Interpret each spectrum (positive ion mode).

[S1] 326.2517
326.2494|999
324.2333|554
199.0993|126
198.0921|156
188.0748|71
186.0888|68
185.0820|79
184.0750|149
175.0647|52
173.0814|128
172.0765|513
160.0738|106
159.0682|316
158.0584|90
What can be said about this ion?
C22H32NO+; most likely C22H31NO as [M+H]+. No structure assigned. (p = 0.92). RT = 5.0 min.
Peak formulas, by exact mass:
158.0584 C10H8NO+
172.0765 C11H10NO+
184.0750 C12H10NO+
198.0921 C13H12NO+
326.2494 C22H32NO+ (precursor)
Ranked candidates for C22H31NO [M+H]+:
2-[(E)-tridec-4-enyl]-1H-quinolin-4-one, CCCCCCCCC=CCCCc1cc(=O)c2ccccc2[nH]1, p=0.30
none of these, p=0.70

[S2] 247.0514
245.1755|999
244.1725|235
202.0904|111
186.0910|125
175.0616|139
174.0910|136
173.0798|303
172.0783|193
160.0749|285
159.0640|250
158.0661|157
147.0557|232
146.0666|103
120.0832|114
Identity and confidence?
Tentative composition C13H8N2NaO2+. Another ion of the same compound would help confirm this. Some main peaks are unassigned, so the spectrum may be mixed. RT = 3.4 min

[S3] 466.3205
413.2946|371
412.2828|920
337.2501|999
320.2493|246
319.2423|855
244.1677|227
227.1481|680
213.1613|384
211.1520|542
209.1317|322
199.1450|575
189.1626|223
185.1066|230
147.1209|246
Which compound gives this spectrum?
Likely glycocholic acid, CC(CCC(=O)NCC(=O)O)C1CCC2C3C(O)CC4CC(O)CCC4(C)C3CC(O)C12C (C26H43NO6, [M+H]+). Class: Steroids and steroid derivatives. (p = 0.83). RT = 3.6 min.
Peak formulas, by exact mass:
189.1626 C14H21+
209.1317 C16H17+
213.1613 C16H21+
244.1677 C16H22NO+
319.2423 C24H31+
337.2501 C24H33O+
412.2828 C26H38NO3+
Ranked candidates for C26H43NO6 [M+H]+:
glycocholic acid, CC(CCC(=O)NCC(=O)O)C1CCC2C3C(O)CC4CC(O)CCC4(C)C3CC(O)C12C, p=0.83
none of these, p=0.17

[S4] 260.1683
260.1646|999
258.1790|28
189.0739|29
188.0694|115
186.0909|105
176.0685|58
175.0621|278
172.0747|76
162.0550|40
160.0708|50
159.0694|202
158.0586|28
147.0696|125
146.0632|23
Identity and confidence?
Reads as calcium adduct ion (CaC15H26N+). (p = 0.70). RT = 3.4 min

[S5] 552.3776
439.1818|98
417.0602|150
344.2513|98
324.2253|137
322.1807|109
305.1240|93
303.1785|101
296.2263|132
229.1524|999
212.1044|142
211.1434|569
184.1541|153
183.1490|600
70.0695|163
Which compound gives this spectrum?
Tentative composition C28H50N5O6+. (p = 0.64). RT = 3.0 min.
Peak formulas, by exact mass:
183.1490 C10H19N2O+
211.1434 C11H19N2O2+
229.1524 C11H21N2O3+
296.2263 C11H30N5O4+
344.2513 C17H34N3O4+
Ranked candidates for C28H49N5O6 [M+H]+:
CCC(C)C(N)C(=O)N1CCCC1C(=O)NC(C(=O)N1CCCC1C(=O)NC(C(=O)O)C(C)CC)C(C)CC (in silico), p=0.15
none of these, p=0.85

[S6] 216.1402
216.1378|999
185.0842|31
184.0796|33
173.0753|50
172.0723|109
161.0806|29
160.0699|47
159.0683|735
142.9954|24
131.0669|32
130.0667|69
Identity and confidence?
Tentatively 4-pentyl-1H-quinolin-2-one, CCCCCc1cc(=O)[nH]c2ccccc12 or a related isomer (C14H17NO, [M+H]+). This scan alone may not settle the call. (p = 0.52). RT = 3.2 min.
Peak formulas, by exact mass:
130.0667 C9H8N+
216.1378 C14H18NO+ (precursor)

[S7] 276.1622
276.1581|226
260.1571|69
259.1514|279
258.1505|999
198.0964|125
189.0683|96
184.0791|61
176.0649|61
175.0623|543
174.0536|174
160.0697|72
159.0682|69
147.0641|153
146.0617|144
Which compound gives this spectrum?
Tentative composition C16H22NO3+. (p = 0.56). RT = 3.4 min.
Peak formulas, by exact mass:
146.0617 C9H8NO+
174.0536 C10H8NO2+
258.1505 C16H20NO2+
276.1581 C16H22NO3+ (precursor)

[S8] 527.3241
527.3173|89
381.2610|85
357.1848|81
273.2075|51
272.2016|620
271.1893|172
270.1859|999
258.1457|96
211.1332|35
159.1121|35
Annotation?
Tentative composition C26H48NaO9+. This scan alone may not settle the call. Some main peaks are unassigned, so the spectrum may be mixed. RT = 4.3 min

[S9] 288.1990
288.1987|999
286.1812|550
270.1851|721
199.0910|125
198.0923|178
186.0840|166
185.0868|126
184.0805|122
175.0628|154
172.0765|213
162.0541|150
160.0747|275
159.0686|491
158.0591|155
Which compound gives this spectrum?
Tentative composition C18H26NO2+. (p = 0.56). RT = 3.7 min.
Peak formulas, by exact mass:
158.0591 C10H8NO+
160.0747 C10H10NO+
162.0541 C9H8NO2+
172.0765 C11H10NO+
270.1851 C18H24NO+
288.1987 C18H26NO2+ (precursor)

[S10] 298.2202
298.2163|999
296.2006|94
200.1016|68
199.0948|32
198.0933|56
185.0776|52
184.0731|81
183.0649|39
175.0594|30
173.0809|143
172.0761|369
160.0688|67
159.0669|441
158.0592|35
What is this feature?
Tentative composition C20H28NO+. This scan alone may not settle the call. (p = 0.72). RT = 4.3 min.
Peak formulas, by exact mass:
158.0592 C10H8NO+
172.0761 C11H10NO+
198.0933 C13H12NO+
298.2163 C20H28NO+ (precursor)

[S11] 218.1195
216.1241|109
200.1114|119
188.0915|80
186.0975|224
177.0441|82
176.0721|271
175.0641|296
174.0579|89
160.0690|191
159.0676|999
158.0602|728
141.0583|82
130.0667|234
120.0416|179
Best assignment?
C13H16NO2+; most likely C13H15NO2 as [M+H]+. No structure assigned. (p = 0.75). RT = 3.0 min.
Peak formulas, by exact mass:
130.0667 C9H8N+
158.0602 C10H8NO+
176.0721 C10H10NO2+

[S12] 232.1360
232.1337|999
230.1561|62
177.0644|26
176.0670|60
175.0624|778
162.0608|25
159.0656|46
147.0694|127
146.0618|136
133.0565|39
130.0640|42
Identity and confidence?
C14H18NO2+; most likely C14H17NO2 as [M+H]+. No structure assigned. (p = 0.87). RT = 3.5 min.
Peak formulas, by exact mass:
130.0640 C9H8N+
146.0618 C9H8NO+
232.1337 C14H18NO2+ (precursor)
Ranked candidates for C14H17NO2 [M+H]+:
3-hydroxy-2-pentyl-1H-quinolin-4-one, CCCCCc1nc2ccccc2c(O)c1O (in silico), p=0.14
none of these, p=0.86

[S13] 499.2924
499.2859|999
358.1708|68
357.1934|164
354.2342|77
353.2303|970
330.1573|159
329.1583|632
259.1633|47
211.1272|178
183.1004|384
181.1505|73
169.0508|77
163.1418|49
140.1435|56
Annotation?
Tentatively CCCCCCCC(CC(=O)O)OC(=O)CC(CCCCC)OC1OC(C)C(O)C(O)C1O or a related isomer (C24H44O9, [M+Na]+). Class: Fatty Acyls. (p = 0.52). RT = 4.8 min.
Peak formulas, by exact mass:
169.0508 C8H9O4+
353.2303 C18H34NaO5+
357.1934 C18H29O7+
499.2859 C24H44NaO9+ (precursor)
Ranked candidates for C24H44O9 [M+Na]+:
CCCCCCCC(CC(=O)O)OC(=O)CC(CCCCC)OC1OC(C)C(O)C(O)C1O, p=0.14
CCCCCCCC(CC(=O)OC(CCCCC)CC(=O)O)OC1OC(C)C(O)C(O)C1O (in silico), p=0.05
none of these, p=0.81

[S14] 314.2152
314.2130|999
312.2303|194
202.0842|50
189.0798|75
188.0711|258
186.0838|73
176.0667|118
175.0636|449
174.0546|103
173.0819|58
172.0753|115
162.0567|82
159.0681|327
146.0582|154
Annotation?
Tentative composition C20H28NO2+. (p = 0.74). RT = 5.0 min.
Peak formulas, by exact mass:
146.0582 C9H8NO+
162.0567 C9H8NO2+
172.0753 C11H10NO+
174.0546 C10H8NO2+
188.0711 C11H10NO2+
202.0842 C12H12NO2+
314.2130 C20H28NO2+ (precursor)
Ranked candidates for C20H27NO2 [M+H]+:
1-hydroxy-2-[(Z)-undec-4-enyl]quinolin-4-one, CCCCCCC=CCCCc1cc(=O)c2ccccc2n1O, p=0.07
1-methoxy-3-methyl-2-[(E)-non-2-enyl]quinolin-4-one, CCCCCCC=CCc1c(C)c(=O)c2ccccc2n1OC, p=0.05
none of these, p=0.88

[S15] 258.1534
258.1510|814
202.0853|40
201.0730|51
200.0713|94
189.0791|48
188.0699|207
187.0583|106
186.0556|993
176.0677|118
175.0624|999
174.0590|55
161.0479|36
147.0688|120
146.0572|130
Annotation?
Reads as calcium adduct ion (CaC13H25NNa+). (p = 0.64). RT = 4.3 min

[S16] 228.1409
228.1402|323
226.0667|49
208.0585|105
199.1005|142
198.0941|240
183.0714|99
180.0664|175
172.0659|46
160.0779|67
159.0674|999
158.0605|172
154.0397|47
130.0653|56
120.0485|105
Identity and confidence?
C15H18NO+; most likely C15H17NO as [M+H]+. No structure assigned. This scan alone may not settle the call. (p = 0.82). RT = 3.4 min.
Peak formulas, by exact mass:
130.0653 C9H8N+
158.0605 C10H8NO+
228.1402 C15H18NO+ (precursor)
Ranked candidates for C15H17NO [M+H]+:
2-[(E)-3-methylpent-2-enyl]-1H-quinolin-4-one, CCC(C)=CCc1cc(=O)c2ccccc2[nH]1, p=0.15
CCCC=CCc1cc(=O)c2ccccc2[nH]1 (in silico), p=0.06
none of these, p=0.79

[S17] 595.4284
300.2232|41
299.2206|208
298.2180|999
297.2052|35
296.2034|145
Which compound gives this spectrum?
Tentative composition C40H55N2O2+. (p = 0.81). RT = 4.7 min.
Peak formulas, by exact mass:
296.2034 C20H26NO+
298.2180 C20H28NO+

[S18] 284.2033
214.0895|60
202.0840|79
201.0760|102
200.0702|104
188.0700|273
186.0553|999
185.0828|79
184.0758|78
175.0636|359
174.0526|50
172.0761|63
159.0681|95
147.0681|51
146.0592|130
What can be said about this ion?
Reads as calcium adduct ion (CaC13H30N3O+). (p = 0.91). RT = 4.8 min

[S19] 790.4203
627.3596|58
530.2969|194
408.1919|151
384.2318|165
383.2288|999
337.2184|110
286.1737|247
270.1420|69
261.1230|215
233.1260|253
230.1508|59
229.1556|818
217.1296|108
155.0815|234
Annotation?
Tentative composition C41H56N7O9+. This scan alone may not settle the call. (p = 0.71). RT = 3.0 min.
Peak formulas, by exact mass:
155.0815 C7H11N2O2+
217.1296 C8H17N4O3+
229.1556 C11H21N2O3+
230.1508 C10H20N3O3+
261.1230 C14H17N2O3+
Ranked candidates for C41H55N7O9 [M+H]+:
CCC(C)C(NC(=O)C1CCCN1C(=O)CNC(=O)C1CCCN1C(=O)C(Cc1ccccc1)NC(=O)C1CCCN1C(=O)C(N)Cc1ccc(O)cc1)C(=O)O, p=0.38
none of these, p=0.62

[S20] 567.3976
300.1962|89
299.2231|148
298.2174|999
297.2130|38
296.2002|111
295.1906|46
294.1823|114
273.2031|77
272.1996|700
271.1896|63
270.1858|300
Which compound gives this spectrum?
Tentative composition C38H51N2O2+. Another ion of the same compound would help confirm this. (p = 0.67). RT = 4.5 min.
Peak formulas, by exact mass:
270.1858 C18H24NO+
272.1996 C18H26NO+
294.1823 C20H24NO+
296.2002 C20H26NO+
298.2174 C20H28NO+
300.1962 C19H26NO2+

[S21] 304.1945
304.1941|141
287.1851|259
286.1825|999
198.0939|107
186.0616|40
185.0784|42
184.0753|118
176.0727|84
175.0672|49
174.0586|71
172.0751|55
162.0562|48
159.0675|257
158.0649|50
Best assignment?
Tentative composition C18H26NO3+. (p = 0.61). RT = 3.9 min.
Peak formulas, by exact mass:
162.0562 C9H8NO2+
172.0751 C11H10NO+
286.1825 C18H24NO2+
304.1941 C18H26NO3+ (precursor)

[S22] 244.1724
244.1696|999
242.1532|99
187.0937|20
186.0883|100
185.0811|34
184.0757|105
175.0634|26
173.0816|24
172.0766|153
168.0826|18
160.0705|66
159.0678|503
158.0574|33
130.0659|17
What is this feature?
Tentative composition C16H22NO+. This scan alone may not settle the call. (p = 0.53). RT = 3.7 min.
Peak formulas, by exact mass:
172.0766 C11H10NO+
244.1696 C16H22NO+ (precursor)

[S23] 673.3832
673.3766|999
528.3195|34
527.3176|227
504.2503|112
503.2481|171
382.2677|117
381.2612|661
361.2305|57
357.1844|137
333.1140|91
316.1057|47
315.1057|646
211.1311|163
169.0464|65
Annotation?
Tentatively Rha-Rha-C10-C10, CCCCCCCC(CC(=O)O)OC(=O)CC(CCCCCCC)OC1OC(C)C(O)C(O)C1OC1OC(C)C(O)C(O)C1O or a related isomer (C32H58O13, [M+Na]+). (p = 0.65). RT = 4.9 min.
Peak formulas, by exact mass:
169.0464 C6H10NaO4+
361.2305 C20H34NaO4+
527.3176 C26H48NaO9+
673.3766 C32H58NaO13+ (precursor)
Ranked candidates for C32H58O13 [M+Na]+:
Rha-Rha-C10-C10, CCCCCCCC(CC(=O)O)OC(=O)CC(CCCCCCC)OC1OC(C)C(O)C(O)C1OC1OC(C)C(O)C(O)C1O, p=0.65
CCCCCCCC(CC(=O)O)OC(=O)CC(CCCCCCC)OC1OC(C)C(O)C(OC2OC(C)C(O)C(O)C2O)C1O, p=0.06
CCCCCCCC(CC(=O)O)OC(=O)CC(CCCCCCC)OC1(OC2OC(C)C(O)C(O)C2O)COC(C)C(O)C1O, p=0.05
CCCCCC(C)C(CC(=O)O)OC(=O)CC(OC1OC(C)C(O)C(O)C1OC1OC(C)C(O)C(O)C1O)C(C)CCCCC, p=0.04
none of these, p=0.20

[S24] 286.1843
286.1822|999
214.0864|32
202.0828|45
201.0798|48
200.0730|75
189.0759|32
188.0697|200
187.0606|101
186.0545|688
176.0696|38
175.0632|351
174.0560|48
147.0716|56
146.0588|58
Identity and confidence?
Reads as calcium adduct ion (CaC15H29NNa+). (p = 0.79). RT = 4.9 min

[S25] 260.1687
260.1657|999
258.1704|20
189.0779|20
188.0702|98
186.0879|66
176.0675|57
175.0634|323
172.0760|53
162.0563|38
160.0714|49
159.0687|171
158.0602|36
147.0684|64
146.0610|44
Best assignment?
Reads as calcium adduct ion (CaC15H26N+). (p = 0.70). RT = 3.8 min

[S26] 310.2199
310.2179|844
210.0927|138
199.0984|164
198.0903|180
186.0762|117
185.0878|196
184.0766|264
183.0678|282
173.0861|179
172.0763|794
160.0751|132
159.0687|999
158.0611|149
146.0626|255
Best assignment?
Tentative composition C21H28NO+. (p = 0.53). RT = 5.0 min.
Peak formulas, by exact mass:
158.0611 C10H8NO+
160.0751 C10H10NO+
172.0763 C11H10NO+
184.0766 C12H10NO+
198.0903 C13H12NO+
210.0927 C14H12NO+
310.2179 C21H28NO+ (precursor)

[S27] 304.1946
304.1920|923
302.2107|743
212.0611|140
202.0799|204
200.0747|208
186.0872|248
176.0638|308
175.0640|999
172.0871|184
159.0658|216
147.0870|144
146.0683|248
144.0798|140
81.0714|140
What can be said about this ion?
Tentative composition C18H26NO3+. This scan alone may not settle the call. Some main peaks are unassigned, so the spectrum may be mixed. RT = 4.7 min

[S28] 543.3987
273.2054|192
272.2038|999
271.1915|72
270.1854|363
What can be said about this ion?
Tentative composition C36H51N2O2+. (p = 0.82). RT = 4.5 min.
Peak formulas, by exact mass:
270.1854 C18H24NO+
272.2038 C18H26NO+

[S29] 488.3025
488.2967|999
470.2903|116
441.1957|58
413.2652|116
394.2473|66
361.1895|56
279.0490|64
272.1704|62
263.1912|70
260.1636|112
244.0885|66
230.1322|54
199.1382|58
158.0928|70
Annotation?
Likely glycocholic acid, CC(CCC(=O)NCC(=O)O)C1CCC2C3C(O)CC4CC(O)CCC4(C)C3CC(O)C12C or a close isomer (C26H43NO6, [M+Na]+). This scan alone may not settle the call. (p = 0.85). RT = 3.6 min.
Peak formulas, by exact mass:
158.0928 C9H13NNa+
413.2652 C24H38NaO4+
470.2903 C26H41NNaO5+
488.2967 C26H43NNaO6+ (precursor)
Ranked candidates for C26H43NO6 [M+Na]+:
glycocholic acid, CC(CCC(=O)NCC(=O)O)C1CCC2C3C(O)CC4CC(O)CCC4(C)C3CC(O)C12C, p=0.29
glycohyocholic acid, CC(CCC(=O)NCC(=O)O)C1CCC2C3C(O)C(O)C4CC(O)CCC4(C)C3CCC12C, p=0.09
CC(CCC(=O)NCC(=O)O)C1CCC2C3(O)CCC4CC(O)CCC4(C)C3CC(O)C12C, p=0.04
CC(CCC(=O)O)C1CCC2C3C(O)CC4CC(OC(=O)CN)CCC4(C)C3CC(O)C12C, p=0.03
none of these, p=0.55

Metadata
Organism: Pseudomonas aeruginosa
Mass spectrometer: microTOF LC
Sample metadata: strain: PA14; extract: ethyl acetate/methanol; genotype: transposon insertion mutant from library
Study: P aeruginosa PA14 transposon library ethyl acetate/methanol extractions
